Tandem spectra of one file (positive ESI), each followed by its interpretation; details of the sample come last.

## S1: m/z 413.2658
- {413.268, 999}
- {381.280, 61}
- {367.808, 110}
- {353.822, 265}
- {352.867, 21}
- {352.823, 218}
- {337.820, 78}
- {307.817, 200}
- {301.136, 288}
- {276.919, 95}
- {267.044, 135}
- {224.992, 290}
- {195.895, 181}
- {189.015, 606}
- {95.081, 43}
Tentatively Diisooctyl phthalate, CC(C)CCCCCOC(=O)c1ccccc1C(=O)OCCCCCC(C)C or a related isomer (C24H38O4, [M+Na]+).

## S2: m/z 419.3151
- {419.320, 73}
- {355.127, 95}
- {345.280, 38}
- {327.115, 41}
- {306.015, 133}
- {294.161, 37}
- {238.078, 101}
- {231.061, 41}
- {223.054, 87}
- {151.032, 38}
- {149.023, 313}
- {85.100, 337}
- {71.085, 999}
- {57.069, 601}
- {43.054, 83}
Tentatively Diisononyl phthalate, CC(C)CCCCCCOC(=O)c1ccccc1C(=O)OCCCCCCC(C)C or a related isomer (C26H42O4, [M+H]+). Likely class: Benzene and substituted derivatives. A better scan would help confirm this. Confidence 0.54.
Peak assignments: 149.023 C8H5O3+ | 71.085 C5H11+ | 57.069 C4H9+ | 43.054 C3H7+
Chance of each structure for C26H42O4 [M+H]+: Diisononyl phthalate, CC(C)CCCCCCOC(=O)c1ccccc1C(=O)OCCCCCCC(C)C (54%) | Bis(3,5,5-trimethylhexyl) phthalate, CC(CCOC(=O)c1ccccc1C(=O)OCCC(C)CC(C)(C)C)CC(C)(C)C (5%) | bis(2,4-dimethylheptyl) benzene-1,2-dicarboxylate, CCCC(C)CC(C)COC(=O)c1ccccc1C(=O)OCC(C)CC(C)CCC (3%) | not listed (38%)

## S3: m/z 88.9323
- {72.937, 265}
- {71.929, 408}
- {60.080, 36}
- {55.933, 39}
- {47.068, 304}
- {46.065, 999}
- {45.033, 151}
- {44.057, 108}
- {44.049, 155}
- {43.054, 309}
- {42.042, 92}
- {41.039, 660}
Likely iron adduct ion: FeHO2+. Confidence 0.97.

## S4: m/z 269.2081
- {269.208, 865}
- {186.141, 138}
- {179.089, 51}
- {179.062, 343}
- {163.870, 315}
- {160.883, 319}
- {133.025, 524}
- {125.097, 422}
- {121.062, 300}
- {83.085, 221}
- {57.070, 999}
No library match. No confident formula. Small ions: 57.070 C4H9+.

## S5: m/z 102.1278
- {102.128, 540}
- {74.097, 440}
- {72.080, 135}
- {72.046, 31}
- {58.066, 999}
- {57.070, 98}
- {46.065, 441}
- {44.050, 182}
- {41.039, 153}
Likely Triethylamine, CCN(CC)CC (C6H15N, [M+H]+). Likely class: Organonitrogen compounds. Confidence 0.80.
Peak assignments: 102.128 C6H16N+ (precursor) | 74.097 C4H12N+ | 72.080 C4H10N+ | 58.066 C3H8N+ | 57.070 C4H9+ | 46.065 C2H8N+ | 44.050 C2H6N+ | 41.039 C3H5+
Chance of each structure for C6H15N [M+H]+: Triethylamine, CCN(CC)CC (80%) | not listed (20%)

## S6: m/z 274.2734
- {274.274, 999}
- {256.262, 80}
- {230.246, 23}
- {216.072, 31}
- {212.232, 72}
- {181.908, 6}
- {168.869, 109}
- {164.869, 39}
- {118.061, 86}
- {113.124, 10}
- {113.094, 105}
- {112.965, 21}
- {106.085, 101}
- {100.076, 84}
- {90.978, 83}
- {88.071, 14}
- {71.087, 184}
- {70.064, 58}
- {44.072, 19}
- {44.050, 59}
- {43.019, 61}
Ion formula probably C16H36NO2+.

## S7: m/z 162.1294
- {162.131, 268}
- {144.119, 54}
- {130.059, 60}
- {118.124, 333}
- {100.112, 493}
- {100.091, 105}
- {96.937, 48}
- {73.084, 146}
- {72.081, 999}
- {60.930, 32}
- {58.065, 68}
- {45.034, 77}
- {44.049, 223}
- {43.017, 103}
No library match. No confident formula. Small ions: 100.112 C6H14N+, 58.065 C3H8N+, 44.049 C2H6N+.

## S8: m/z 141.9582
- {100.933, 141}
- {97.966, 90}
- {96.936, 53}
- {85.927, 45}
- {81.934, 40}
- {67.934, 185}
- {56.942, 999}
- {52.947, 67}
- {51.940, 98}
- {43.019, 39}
Reads as inorganic or metal-containing ion. Confidence 0.80.

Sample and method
Organism: Homo sapiens
Mass spectrometer: 6545 Q-TOF LC/MS
Project: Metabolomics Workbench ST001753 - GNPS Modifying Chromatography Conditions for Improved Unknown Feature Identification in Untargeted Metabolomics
Tags: GNPS
Repository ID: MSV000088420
